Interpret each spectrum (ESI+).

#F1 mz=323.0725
73.0108; 349 C3H5S+
84.0446; 1000 C4H6NO+
104.9818; 300
120.0111; 566 C3H6NO2S+
130.0494; 925 C5H8NO3+
151.9831; 544 C3H6NO2S2+
186.0220; 262 C7H8NO3S+
199.0705; 221 C8H11N2O4+
232.0268; 277 C8H10NO5S+ (loss of C3H9NS)
249.0538; 297 C8H13N2O5S+ (loss of C3H6S)
Assignment: Tentatively gamma-glutamyl-S-allylmercaptocysteine, C=CCSSCC(NC(=O)CCC(N)C(=O)O)C(=O)O (C11H18N2O5S2, [M+H]+). Class: Carboxylic acids and derivatives. Retention time: 2.4 min.
Chance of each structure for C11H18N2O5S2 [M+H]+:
  gamma-glutamyl-S-allylmercaptocysteine, C=CCSSCC(NC(=O)CCC(N)C(=O)O)C(=O)O, p=0.68
  other, p=0.32

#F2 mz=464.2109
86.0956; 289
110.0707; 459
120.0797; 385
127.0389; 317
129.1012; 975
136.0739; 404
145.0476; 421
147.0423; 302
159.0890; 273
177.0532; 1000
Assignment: Small ions: 86.0956 C5H12N+. Commonly read as 86.0956 (leucine or isoleucine immonium), though other structures fit. Formula: undetermined. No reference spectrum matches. Retention time: 3.3 min.

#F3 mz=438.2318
110.0708; 65
116.0701; 65 C5H10NO2+
117.0536; 58 C5H9O3+
129.1019; 119
134.0804; 1000 C5H12NO3+
135.0819; 84
212.1628; 159 C12H22NO2+
258.1689; 354 C13H24NO4+
276.1788; 722 C13H26NO5+
277.1823; 97
Assignment: Tentative composition C19H36NO10+. Retention time: 3.0 min.

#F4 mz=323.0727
73.0106; 400 C3H5S+
84.0446; 1000 C4H6NO+
104.9834; 368 C3H5S2+
120.0109; 640 C3H6NO2S+
130.0494; 808 C5H8NO3+
151.9828; 551 C3H6NO2S2+
186.0207; 261 C7H8NO3S+
199.0713; 233 C8H11N2O4+
232.0273; 245 C8H10NO5S+ (loss of C3H9NS)
249.0535; 347 C8H13N2O5S+ (loss of C3H6S)
Assignment: Tentatively gamma-glutamyl-S-allylmercaptocysteine, C=CCSSCC(NC(=O)CCC(N)C(=O)O)C(=O)O (C11H18N2O5S2, [M+H]+). Retention time: 2.4 min.
Chance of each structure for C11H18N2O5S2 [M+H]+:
  gamma-glutamyl-S-allylmercaptocysteine, C=CCSSCC(NC(=O)CCC(N)C(=O)O)C(=O)O, p=0.68
  other, p=0.32

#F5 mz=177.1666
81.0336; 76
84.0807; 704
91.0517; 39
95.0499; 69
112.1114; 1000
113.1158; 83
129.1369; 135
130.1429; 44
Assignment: Formula: undetermined. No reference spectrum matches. Retention time: 3.4 min.

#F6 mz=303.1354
137.0592; 108 C8H9O2+
141.0543; 193 C7H9O3+
144.0802; 174 C10H10N+
170.0587; 98 C11H8NO+
175.0858; 79 C10H11N2O+
241.0979; 711 C14H13N2O2+ (loss of C2H6O2)
242.0970; 79
285.1233; 1000 C16H17N2O3+ (loss of H2O)
286.1267; 225
287.1389; 422
Assignment: Ion C16H19N2O4+, likely [M+H]+ of C16H18N2O4; structure open. This scan alone may not settle the call. Retention time: 2.1 min.
Chance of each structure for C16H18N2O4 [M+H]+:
  Aspergillspin B, OCC(O)C(O)CC(O)c1nccc2c1[nH]c1ccccc12, p=0.44
  other, p=0.56

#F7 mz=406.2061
86.0968; 264
120.0795; 698
129.1019; 310
131.0846; 392 C10H11+
145.1001; 210 C11H13+
149.0953; 440 C10H13O+
162.0200; 242
191.1068; 508 C12H15O2+
209.1165; 1000 C12H17O3+
230.1383; 222 C11H20NO4+
Assignment: Tentative composition C18H32NO9+. Retention time: 2.9 min.

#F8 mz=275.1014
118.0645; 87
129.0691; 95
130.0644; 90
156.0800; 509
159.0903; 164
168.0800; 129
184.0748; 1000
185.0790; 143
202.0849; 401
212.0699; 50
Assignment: Formula candidates: C14H15N2O4+, score 0.84. Top candidate: [M+H]+ of C14H14N2O4. Under C14H15N2O4+: fragments: 212.0699 C13H10NO2+, 202.0849 C12H12NO2+, 184.0748 C12H10NO+, 168.0800 C12H10N+, 159.0903 C10H11N2+, 156.0800 C11H10N+, 130.0644 C9H8N+, 129.0691 C10H9+, 118.0645 C8H8N+. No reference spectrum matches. Retention time: 3.1 min.

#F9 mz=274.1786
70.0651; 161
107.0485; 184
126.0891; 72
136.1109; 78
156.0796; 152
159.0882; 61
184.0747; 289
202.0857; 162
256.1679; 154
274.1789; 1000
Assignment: Neutral losses: H2O to 256.1679. Formula candidates: C17H24NO2+, score 0.91. Top candidate: [M+H]+ of C17H23NO2. Under C17H24NO2+: fragment formulas: 256.1679 C17H22NO+, 202.0857 C12H12NO2+, 156.0796 C11H10N+, 136.1109 C9H14N+, 107.0485 C7H7O+, 70.0651 C4H8N+. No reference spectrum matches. Retention time: 3.0 min.

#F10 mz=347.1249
185.0777; 83
200.1303; 100
211.0860; 304 C13H11N2O+
235.0877; 90
239.0813; 201 C14H11N2O2+
257.0947; 89
285.0867; 251 C15H13N2O4+ (loss of C2H6O2)
301.1241; 101
329.1141; 1000 C17H17N2O5+ (loss of H2O)
330.1171; 188
Assignment: Ion C17H19N2O6+, likely [M+H]+ of C17H18N2O6; structure open. Retention time: 2.2 min.

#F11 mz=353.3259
84.0807; 259 C5H10N+
112.1110; 997 C7H14N+
120.0804; 503 C8H10N+
129.1012; 333 C6H13N2O+
129.1377; 734 C7H17N2+
136.0741; 178 C8H10NO+
151.1115; 164 C10H15O+
208.1682; 1000 C13H22NO+
279.2415; 555 C17H31N2O+ (loss of C3H10N2)
353.3264; 727 C20H41N4O+ (precursor)
Assignment: Tentative composition C20H41N4O+. Retention time: 3.3 min.

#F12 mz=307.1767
117.0320; 57 C8H5O+
129.1026; 88 C6H13N2O+
130.0640; 64 C9H8N+
140.1064; 171 C8H14NO+
145.0279; 337 C9H5O2+
149.0588; 63 C9H9O2+
177.0545; 1000 C10H9O3+
178.0596; 57
287.1383; 201
307.1765; 114 C15H23N4O3+ (precursor)
Assignment: Tentatively Feruloyl agmatine, COc1cc(C=CC(=O)NCCCCNC(=N)N)ccc1O (C15H22N4O3, [M+H]+). Retention time: 2.0 min.
Chance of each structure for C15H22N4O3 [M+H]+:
  Feruloyl agmatine, COc1cc(C=CC(=O)NCCCCNC(=N)N)ccc1O, p=0.57
  other, p=0.43

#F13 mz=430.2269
85.0280; 468 C4H5O2+
86.0966; 95
97.0279; 277 C5H5O2+
109.0290; 139 C6H5O2+
127.0383; 675 C6H7O3+
129.1018; 143
136.0755; 97
145.0488; 1000 C6H9O4+
146.0515; 108
163.0589; 238 C6H11O5+
Assignment: Ion C17H36NO11+, likely [M+NH4]+ of C17H32O11; structure open. Retention time: 2.8 min.
Chance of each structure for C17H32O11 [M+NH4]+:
  CCCCCOC1OC(CO)C(OC2OC(CO)C(O)C(O)C2O)C(O)C1O, p=0.06
  CCCC(C)OC1OC(COC2OC(CO)C(O)C(O)C2O)C(O)C(O)C1O, p=0.04
  Isopentyl gentiobioside, CC(C)CCOC1OC(COC2OC(CO)C(O)C(O)C2O)C(O)C(O)C1O, p=0.03
  other, p=0.87

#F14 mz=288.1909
72.0803; 200 C4H10N+
86.0953; 185 C5H12N+
129.1012; 1000 C6H13N2O+
168.0802; 301
170.0958; 977 C12H12N+
171.0990; 211
180.0795; 274
201.0538; 501
210.0898; 179
216.0999; 391
Assignment: Ion C13H26N3O4+, likely [M+H]+ of C13H25N3O4; structure open. This scan alone may not settle the call. Retention time: 2.6 min.

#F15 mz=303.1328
195.0909; 555 C13H11N2+
196.0943; 75
207.0914; 72 C14H11N2+ (loss of C2H8O4)
213.1017; 88 C13H13N2O+ (loss of C3H6O3)
241.0964; 350 C14H13N2O2+ (loss of C2H6O2)
267.1111; 88 C16H15N2O2+ (loss of 2 H2O)
285.1221; 1000 C16H17N2O3+ (loss of H2O)
286.1263; 172
287.1357; 62
303.1322; 113 C16H19N2O4+ (precursor)
Assignment: Tentatively Aspergillspin B, OCC(O)C(O)CC(O)c1nccc2c1[nH]c1ccccc12 (C16H18N2O4, [M+H]+). Retention time: 2.8 min.
Chance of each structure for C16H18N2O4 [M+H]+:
  Aspergillspin B, OCC(O)C(O)CC(O)c1nccc2c1[nH]c1ccccc12, p=0.57
  other, p=0.43

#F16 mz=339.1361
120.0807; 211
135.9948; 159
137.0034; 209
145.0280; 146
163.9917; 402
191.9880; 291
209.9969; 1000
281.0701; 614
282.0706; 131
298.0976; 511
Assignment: Small ions: 120.0807 C8H10N+. Commonly read as 120.0807 (phenylalanine immonium), though other structures fit. Formula: undetermined. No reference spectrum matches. Retention time: 2.9 min.

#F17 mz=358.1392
137.0584; 197 C8H9O2+
156.0803; 1000 C11H10N+
157.0833; 70
163.0387; 273 C9H7O3+
164.0407; 140
168.0809; 145 C12H10N+
177.0534; 68 C10H9O3+
183.0907; 188 C12H11N2+
229.0970; 294 C13H13N2O2+
285.1220; 132 C16H17N2O3+ (loss of C2H3NO2)
Assignment: Tentative composition C18H20N3O5+. Retention time: 2.4 min.

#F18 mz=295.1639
119.0479; 216 C8H7O+
120.0802; 136 C8H10N+
147.0435; 520 C9H7O2+ coumaroyl acylium
157.0379; 65 C9H5N2O+
164.0464; 45
175.0377; 894
176.0410; 115
179.0687; 72 C10H11O3+ (piece *C=Cc1cc(OC)c(O)c(OC)c1)
207.0645; 1000 C11H11O4+ (piece *C(=O)C=Cc1cc(OC)c(O)c(OC)c1)
208.0667; 95
Assignment: [M+H]+ of C15H22N2O4, probably Sinapoylputrescine, COc1cc(C=CC(=O)NCCCCN)cc(OC)c1O. Retention time: 2.8 min.
Chance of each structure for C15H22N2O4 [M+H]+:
  Sinapoylputrescine, COc1cc(C=CC(=O)NCCCCN)cc(OC)c1O, p=0.76
  other, p=0.24

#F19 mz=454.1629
120.0800; 1000 C8H10N+
121.0834; 94
129.1007; 183 C6H13N2O+
136.0759; 88 C8H10NO+
161.0832; 78
173.1264; 116 C8H17N2O2+
215.1394; 111 C10H19N2O3+
249.1219; 121 C13H17N2O3+
277.1174; 89 C14H17N2O4+
284.0813; 119
Assignment: Ion C20H28N3O7S+, likely [M+H]+ of C20H27N3O7S; structure open. Retention time: 3.0 min.
Chance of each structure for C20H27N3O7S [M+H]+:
  C=CC[S+]([O-])CC(NC(=O)C(Cc1ccccc1)NC(=O)CCC(N)C(=O)O)C(=O)O (in silico), p=0.16
  other, p=0.84

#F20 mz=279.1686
69.0694; 60 C5H9+
84.0789; 52
86.0958; 1000 C5H12N+
87.0983; 61
103.0555; 57
120.0803; 727 C8H10N+
121.0829; 70
166.0860; 183 C9H12NO2+
174.0764; 68
175.0817; 56
Assignment: [M+H]+ of C15H22N2O3; a weak lead is H-Leu-Phe-OH, CC(C)CC(N)C(=O)NC(Cc1ccccc1)C(=O)O or something close to it. Retention time: 3.3 min.
Chance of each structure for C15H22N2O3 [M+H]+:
  H-Leu-Phe-OH, CC(C)CC(N)C(=O)NC(Cc1ccccc1)C(=O)O, p=0.31
  Phenylalanylisoleucine, CCC(C)C(NC(=O)C(N)Cc1ccccc1)C(=O)O, p=0.11
  H-Ile-Phe, CCC(C)C(N)C(=O)NC(Cc1ccccc1)C(=O)O, p=0.08
  H-Phe-Leu-OH, CC(C)CC(NC(=O)C(N)Cc1ccccc1)C(=O)O, p=0.03
  other, p=0.47

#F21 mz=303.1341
195.0913; 1000 C13H11N2+
196.0946; 117
206.0831; 39
207.0898; 112 C14H11N2+ (loss of C2H8O4)
225.1018; 53 C14H13N2O+ (loss of C2H6O3)
241.0971; 141 C14H13N2O2+ (loss of C2H6O2)
267.1111; 44 C16H15N2O2+ (loss of 2 H2O)
285.1227; 524 C16H17N2O3+ (loss of H2O)
286.1249; 80
303.1349; 68 C16H19N2O4+ (precursor)
Assignment: Tentatively Aspergillspin B, OCC(O)C(O)CC(O)c1nccc2c1[nH]c1ccccc12 (C16H18N2O4, [M+H]+). Retention time: 2.2 min.
Chance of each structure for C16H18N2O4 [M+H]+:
  Aspergillspin B, OCC(O)C(O)CC(O)c1nccc2c1[nH]c1ccccc12, p=0.62
  other, p=0.38

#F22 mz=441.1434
91.0535; 237 C7H7+
116.0168; 205 C4H6NOS+
130.0503; 184 C5H8NO3+
145.0600; 262 C5H9N2O3+
162.0211; 357 C5H8NO3S+
176.0525; 188 C10H10NS+
199.0711; 398 C8H11N2O4+
215.1379; 197 C10H19N2O3+
279.0788; 1000 C13H15N2O3S+
280.0826; 189
Assignment: Tentative composition C18H25N4O7S+. Retention time: 2.8 min.
Chance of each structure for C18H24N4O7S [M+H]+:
  1-(glutathione-S-yl)-2-phenylacetohydroximate, NC(CCC(=O)NC(CSC(Cc1ccccc1)=NO)C(=O)NCC(=O)O)C(=O)O, p=0.23
  other, p=0.77

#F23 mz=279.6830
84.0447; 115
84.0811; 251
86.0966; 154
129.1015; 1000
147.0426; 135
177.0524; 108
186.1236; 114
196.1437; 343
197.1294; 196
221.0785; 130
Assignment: Formula: undetermined. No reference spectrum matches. Retention time: 2.9 min.

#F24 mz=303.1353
137.0592; 90 C8H9O2+
195.0912; 780 C13H11N2+
196.0938; 168
241.0958; 383 C14H13N2O2+ (loss of C2H6O2)
242.1006; 87
267.1139; 79
285.1222; 1000 C16H17N2O3+ (loss of H2O)
286.1237; 199
287.1411; 102
303.1341; 100 C16H19N2O4+ (precursor)
Assignment: Tentatively Aspergillspin B, OCC(O)C(O)CC(O)c1nccc2c1[nH]c1ccccc12 (C16H18N2O4, [M+H]+). Retention time: 2.2 min.
Chance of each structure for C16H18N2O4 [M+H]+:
  Aspergillspin B, OCC(O)C(O)CC(O)c1nccc2c1[nH]c1ccccc12, p=0.58
  other, p=0.42

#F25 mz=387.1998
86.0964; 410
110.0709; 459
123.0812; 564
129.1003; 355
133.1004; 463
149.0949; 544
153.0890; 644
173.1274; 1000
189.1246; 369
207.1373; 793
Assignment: Neutral losses: C6H12O6 to 207.1373. Small ions: 133.1004 C10H13+, 123.0812 C8H11O+, 86.0964 C5H12N+. Commonly read as 86.0964 (leucine or isoleucine immonium), though other structures fit. Formula: undetermined. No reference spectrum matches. Retention time: 3.2 min.

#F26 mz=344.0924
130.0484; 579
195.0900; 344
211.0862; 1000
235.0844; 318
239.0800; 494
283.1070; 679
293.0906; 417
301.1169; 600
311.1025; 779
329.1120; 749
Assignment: Formula: undetermined. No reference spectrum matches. Retention time: 2.7 min.

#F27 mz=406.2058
107.0844; 87 C8H11+
121.0632; 91 C8H9O+
131.0843; 559 C10H11+
145.0997; 156 C11H13+
149.0952; 427 C10H13O+
163.1117; 144 C11H15O+
191.1056; 318 C12H15O2+
207.0647; 86 C11H11O4+
209.1164; 1000 C12H17O3+
210.1198; 151
Assignment: [M+NH4]+ of C18H28O9; a weak lead is 12:4+3O fatty acyl hexoside, O=C(O)CC1CCC(=O)C1CC=CCCOC1OC(CO)C(O)C(O)C1O or something close to it. Retention time: 2.9 min.

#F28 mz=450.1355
99.0255; 340 C5H7S+
116.0523; 1000 C5H10NS+
127.0214; 529 C6H7OS+
130.0484; 230 C5H8NO3+
214.0522; 260 C9H12NO3S+
231.0774; 284
263.0276; 159
273.0891; 280 C11H17N2O4S+
280.0540; 249
409.0967; 191
Assignment: [M+H]+ of C17H27N3O7S2; a weak lead is CC=CSCC(NC(=O)CCC(N)C(=O)O)C(=O)NC(CS(=O)C=CC)C(=O)O or something close to it. Retention time: 2.7 min.

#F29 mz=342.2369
70.0654; 79 C4H8N+
86.0961; 909 C5H12N+
87.0992; 54
116.0698; 1000 C5H10NO2+
117.0727; 55
182.0912; 46 C8H12N3O2+
199.1791; 549 C11H23N2O+
200.1825; 69
227.1757; 62 C12H23N2O2+
229.1529; 133 C11H21N2O3+
Assignment: [M+H]+ of C17H31N3O4; a weak lead is Ile-Ile-Pro, CCC(C)C(N)C(=O)NC(C(=O)N1CCCC1C(=O)O)C(C)CC or something close to it. Retention time: 3.4 min.
Chance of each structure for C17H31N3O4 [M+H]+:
  Ile-Ile-Pro, CCC(C)C(N)C(=O)NC(C(=O)N1CCCC1C(=O)O)C(C)CC, p=0.25
  Ile-Leu-Pro, CCC(C)C(N)C(=O)NC(CC(C)C)C(=O)N1CCCC1C(=O)O, p=0.08
  Leu-Ile-Pro, CCC(C)C(NC(=O)C(N)CC(C)C)C(=O)N1CCCC1C(=O)O, p=0.05
  Leu-Leu-Pro, CC(C)CC(N)C(=O)NC(CC(C)C)C(=O)N1CCCC1C(=O)O, p=0.05
  other, p=0.57

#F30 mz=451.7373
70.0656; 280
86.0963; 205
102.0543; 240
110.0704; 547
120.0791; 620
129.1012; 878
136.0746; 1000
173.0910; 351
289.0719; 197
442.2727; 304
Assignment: Small ions: 102.0543 C4H8NO2+, 86.0963 C5H12N+, 70.0656 C4H8N+. Commonly read as 86.0963 (leucine or isoleucine immonium), 70.0656 (proline immonium), though other structures fit. Formula: undetermined. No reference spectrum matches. Retention time: 3.4 min.

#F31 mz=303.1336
195.0913; 1000 C13H11N2+
196.0948; 127
206.0833; 46
207.0911; 110 C14H11N2+ (loss of C2H8O4)
208.0979; 35
224.0931; 36
225.1020; 51 C14H13N2O+ (loss of C2H6O3)
285.1230; 330 C16H17N2O3+ (loss of H2O)
286.1260; 48
303.1337; 47 C16H19N2O4+ (precursor)
Assignment: Tentatively Aspergillspin B, OCC(O)C(O)CC(O)c1nccc2c1[nH]c1ccccc12 (C16H18N2O4, [M+H]+). Class: Harmala alkaloids. Retention time: 2.3 min.
Chance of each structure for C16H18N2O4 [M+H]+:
  Aspergillspin B, OCC(O)C(O)CC(O)c1nccc2c1[nH]c1ccccc12, p=0.63
  other, p=0.37

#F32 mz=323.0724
73.0112; 440 C3H5S+
84.0445; 1000 C4H6NO+
104.9826; 337
120.0110; 576 C3H6NO2S+
130.0494; 842 C5H8NO3+
144.0649; 229 C6H10NO3+
151.9829; 621 C3H6NO2S2+
186.0216; 237 C7H8NO3S+
232.0266; 260 C8H10NO5S+ (loss of C3H9NS)
249.0534; 250 C8H13N2O5S+ (loss of C3H6S)
Assignment: Tentatively gamma-glutamyl-S-allylmercaptocysteine, C=CCSSCC(NC(=O)CCC(N)C(=O)O)C(=O)O (C11H18N2O5S2, [M+H]+). Retention time: 2.5 min.
Chance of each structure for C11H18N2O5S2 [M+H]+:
  gamma-glutamyl-S-allylmercaptocysteine, C=CCSSCC(NC(=O)CCC(N)C(=O)O)C(=O)O, p=0.68
  other, p=0.32

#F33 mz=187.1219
128.0615; 114
130.0647; 109 C9H8N+ (loss of C3H7N)
143.0725; 702
144.0791; 183 C10H10N+ (loss of C2H5N)
154.0634; 158
155.0720; 300
158.0953; 1000 C11H12N+ (loss of CH3N)
159.0998; 105
168.0791; 109
170.0952; 345 C12H12N+ (loss of NH3)
Assignment: Tentatively Tetrahydroharman, CC1NCCc2c1[nH]c1ccccc21 (C12H14N2, [M+H]+). Retention time: 2.9 min.
Chance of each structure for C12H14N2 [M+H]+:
  Tetrahydroharman, CC1NCCc2c1[nH]c1ccccc21, p=0.63
  1-methyl-2,3,4,5-tetrahydro-1H-pyrido[4,3-b]indole, CC1NCCc2[nH]c3ccccc3c21, p=0.06
  other, p=0.31

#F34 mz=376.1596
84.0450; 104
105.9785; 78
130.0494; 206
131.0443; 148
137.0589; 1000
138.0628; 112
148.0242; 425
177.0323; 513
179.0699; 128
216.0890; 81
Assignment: Small ions: 130.0494 C5H8NO3+, 84.0450 C4H6NO+. Formula: undetermined. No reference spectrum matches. Retention time: 2.4 min.

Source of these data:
Source given for the study: food metagenome
Instrument: maXis
Method: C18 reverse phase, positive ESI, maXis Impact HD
Extract: ethanol-water
Material: food
Data set: GFOP - Food - Plate1-26;28
MassIVE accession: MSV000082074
